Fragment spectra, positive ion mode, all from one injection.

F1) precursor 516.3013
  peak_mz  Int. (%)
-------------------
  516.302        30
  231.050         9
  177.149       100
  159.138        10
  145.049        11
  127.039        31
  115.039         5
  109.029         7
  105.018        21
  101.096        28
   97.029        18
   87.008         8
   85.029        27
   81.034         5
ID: Likely formula C22H42O12 ([M+NH4]+, ion C22H46NO12+). (p = 0.86). tR 2.3 min.
Fragment ions: m/z 81.034 C5H5O+ | m/z 85.029 C4H5O2+ | m/z 87.008 C3H3O3+ | m/z 97.029 C5H5O2+ | m/z 101.096 C6H13O+ | m/z 105.018 C3H5O4+ | m/z 109.029 C6H5O2+ | m/z 115.039 C5H7O3+ | m/z 127.039 C6H7O3+ | m/z 145.049 C6H9O4+ | m/z 159.138 C9H19O2+ | m/z 177.149 C9H21O3+ | m/z 231.050 C9H11O7+ | m/z 516.302 C22H46NO12+ (precursor)

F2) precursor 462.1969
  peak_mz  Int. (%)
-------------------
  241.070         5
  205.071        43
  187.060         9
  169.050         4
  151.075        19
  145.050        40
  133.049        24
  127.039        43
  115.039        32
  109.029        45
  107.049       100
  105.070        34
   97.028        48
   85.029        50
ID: Likely formula C20H28O11 ([M+NH4]+, ion C20H32NO11+). A better scan would help confirm this. (p = 0.80). tR 2.3 min.
Fragment ions: m/z 85.029 C4H5O2+ | m/z 97.028 C5H5O2+ | m/z 105.070 C8H9+ | m/z 107.049 C7H7O+ | m/z 109.029 C6H5O2+ | m/z 115.039 C5H7O3+ | m/z 127.039 C6H7O3+ | m/z 133.049 C5H9O4+ | m/z 145.050 C6H9O4+ | m/z 151.075 C9H11O2+ | m/z 169.050 C8H9O4+ | m/z 187.060 C8H11O5+ | m/z 205.071 C8H13O6+ | m/z 241.070 C11H13O6+

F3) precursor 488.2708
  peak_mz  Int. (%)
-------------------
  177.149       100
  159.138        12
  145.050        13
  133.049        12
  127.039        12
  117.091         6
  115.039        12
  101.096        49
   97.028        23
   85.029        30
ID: Best ion formula, uncertain: C20H42NO12+. (p = 0.70). tR 2.3 min.
Fragment ions: m/z 85.029 C4H5O2+ | m/z 97.028 C5H5O2+ | m/z 101.096 C6H13O+ | m/z 115.039 C5H7O3+ | m/z 117.091 C6H13O2+ | m/z 127.039 C6H7O3+ | m/z 133.049 C5H9O4+ | m/z 145.050 C6H9O4+ | m/z 159.138 C9H19O2+ | m/z 177.149 C9H21O3+

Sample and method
Organism or sample type: Cucumis melo
Mass spectrometer: Q Exactive
Material: root, start section
Time: 5 days
Data set: bacterized roots
